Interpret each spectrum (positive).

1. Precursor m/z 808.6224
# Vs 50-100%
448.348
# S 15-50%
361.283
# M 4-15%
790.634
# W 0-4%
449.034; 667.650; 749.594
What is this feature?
Composition C47H87NO7P+; not identified further. Class: Glycerophospholipids. A better scan would help confirm this. Retention 1445 s.

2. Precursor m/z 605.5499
# Vs 50-100%
605.551 [C39H73O4+ (precursor)]
# S 15-50%
95.085 [C7H11+]; 97.101 [C7H13+]; 109.101 [C8H13+]; 264.269; 265.268
# M 4-15%
111.117 [C8H15+]; 121.101 [C9H13+]; 123.117 [C9H15+]; 135.117 [C10H15+]; 137.133 [C10H17+]; 149.133 [C11H17+]; 151.148 [C11H19+]; 247.242 [C18H31+]; 252.269; 267.269 [C18H35O+]; 282.279; 586.593
# W 0-4%
93.070 [C7H9+]; 107.085 [C8H11+]; 165.164 [C12H21+]; 236.238
Best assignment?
Best ion formula, uncertain: C39H73O4+. Class: Glycerolipids. A better scan would help confirm this. Retention 1461 s.

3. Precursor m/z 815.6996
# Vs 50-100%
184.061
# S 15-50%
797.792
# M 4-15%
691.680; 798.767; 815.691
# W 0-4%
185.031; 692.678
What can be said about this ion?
Best ion formula, uncertain: C47H96N2O6P+. Retention 1439 s.

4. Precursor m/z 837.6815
# Vs 50-100%
654.617
# S 15-50%
778.609 [C44H86NNaO6P+ (C3H9N lost)]
# M 4-15%
146.982 [C2H5NaO4P+]; 837.687 [C47H95N2NaO6P+ (precursor)]
# W 0-4%
614.624; 632.636
Annotation?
Likely the lipid SM 42:1;O2 (C47H95N2O6P, [M+Na]+). Retention 1463 s.

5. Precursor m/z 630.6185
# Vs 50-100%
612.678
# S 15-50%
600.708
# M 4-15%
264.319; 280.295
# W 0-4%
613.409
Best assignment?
Likely inorganic or metal-containing ion. Retention 1476 s.

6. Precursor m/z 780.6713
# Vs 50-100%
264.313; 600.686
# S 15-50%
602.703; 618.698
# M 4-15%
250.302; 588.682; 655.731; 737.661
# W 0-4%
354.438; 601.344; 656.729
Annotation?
Composition C47H90NO7+; not identified further. A better scan would help confirm this. Much of the strong signal is not assigned to this ion. Retention 1440 s.

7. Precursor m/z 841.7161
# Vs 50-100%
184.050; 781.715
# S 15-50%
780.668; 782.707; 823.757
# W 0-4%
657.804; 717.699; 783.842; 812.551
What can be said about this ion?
Best ion formula, uncertain: C49H98N2O6P+. A better scan would help confirm this. Retention 1460 s.

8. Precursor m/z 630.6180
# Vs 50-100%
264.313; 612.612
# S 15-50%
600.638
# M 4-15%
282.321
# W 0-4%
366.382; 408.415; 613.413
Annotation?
Best ion formula, uncertain: C42H80NO2+. A better scan would help confirm this. Much of the strong signal is not assigned to this ion. Retention 1466 s.

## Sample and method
MS platform: LTQ Velos ETD
Run type: pooled QC
Method: LC-MS/MS lipidomics, positive mode
Study: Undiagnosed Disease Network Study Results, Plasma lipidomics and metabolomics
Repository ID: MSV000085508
